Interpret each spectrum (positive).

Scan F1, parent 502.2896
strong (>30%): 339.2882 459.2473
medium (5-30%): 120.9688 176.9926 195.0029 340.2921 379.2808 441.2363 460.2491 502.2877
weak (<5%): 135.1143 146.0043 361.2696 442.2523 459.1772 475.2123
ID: The ion is C23H46NNaO7P+. RT 6.1 min.

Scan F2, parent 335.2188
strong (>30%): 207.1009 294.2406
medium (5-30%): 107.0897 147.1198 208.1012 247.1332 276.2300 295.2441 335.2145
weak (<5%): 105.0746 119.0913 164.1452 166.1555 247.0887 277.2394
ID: Ion C18H32NaO4+, likely [M+Na]+ of C18H32O4; structure open. RT 6.2 min.
Peak assignments: 247.1332 = C13H20NaO3+ (C5H12O lost) | 207.1009 = C10H16NaO3+

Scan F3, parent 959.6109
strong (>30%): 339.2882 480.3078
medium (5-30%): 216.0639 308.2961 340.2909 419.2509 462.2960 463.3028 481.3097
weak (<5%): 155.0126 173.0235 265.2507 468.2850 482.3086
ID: The ion is C46H93N2O14P2+. RT 6.1 min.

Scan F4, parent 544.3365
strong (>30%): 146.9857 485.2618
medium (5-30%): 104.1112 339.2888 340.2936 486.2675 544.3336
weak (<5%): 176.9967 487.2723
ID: The ion is C26H52NNaO7P+. RT 6.2 min.

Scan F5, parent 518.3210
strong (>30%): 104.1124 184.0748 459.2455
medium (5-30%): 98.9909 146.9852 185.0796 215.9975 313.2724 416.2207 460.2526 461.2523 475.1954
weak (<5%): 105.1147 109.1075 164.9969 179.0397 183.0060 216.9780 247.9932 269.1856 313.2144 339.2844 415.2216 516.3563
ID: The ion is C24H50NNaO7P+. A better scan would help confirm this. RT 6.0 min.

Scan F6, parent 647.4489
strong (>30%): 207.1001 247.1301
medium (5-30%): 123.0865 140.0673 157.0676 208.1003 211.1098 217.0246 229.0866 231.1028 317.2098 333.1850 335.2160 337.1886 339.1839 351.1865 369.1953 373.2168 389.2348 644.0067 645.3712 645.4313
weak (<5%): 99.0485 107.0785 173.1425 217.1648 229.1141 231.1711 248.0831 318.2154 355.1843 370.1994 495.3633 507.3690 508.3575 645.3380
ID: Tentative composition C36H64NaO8+. A better scan would help confirm this. RT 6.2 min.
Peak assignments: 369.1953 = C19H29O7+ | 339.1839 = C18H27O6+ | 337.1886 = C15H29O8+ | 317.2098 = C18H30NaO3+ | 247.1301 = C13H20NaO3+ | 231.1028 = C14H15O3+ | 229.0866 = C14H13O3+ | 211.1098 = C13H16NaO+ | 207.1001 = C10H16NaO3+

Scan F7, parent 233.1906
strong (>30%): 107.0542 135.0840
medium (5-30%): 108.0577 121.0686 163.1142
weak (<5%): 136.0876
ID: Tentative composition C16H25O+. A better scan would help confirm this. Some main peaks are unassigned, so the spectrum may be mixed. RT 6.3 min.

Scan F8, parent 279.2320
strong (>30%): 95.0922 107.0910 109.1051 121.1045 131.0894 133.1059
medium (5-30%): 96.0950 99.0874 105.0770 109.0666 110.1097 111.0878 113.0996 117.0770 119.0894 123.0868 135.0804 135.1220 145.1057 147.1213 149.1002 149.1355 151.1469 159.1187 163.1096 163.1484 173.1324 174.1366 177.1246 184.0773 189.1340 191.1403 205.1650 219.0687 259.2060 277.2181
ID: Tentative composition C18H31O2+. A better scan would help confirm this. Some main peaks are unassigned, so the spectrum may be mixed. RT 6.2 min.

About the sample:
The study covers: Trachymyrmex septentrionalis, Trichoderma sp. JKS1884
Instrument: maXis
This injection: time: day 2; material: ants; extract: dichloromethane:methanol 2:1; treatment: PBS control
Data set: Trachymyrmex septentrionalis fungus garden - time-course colonization with JKS1884
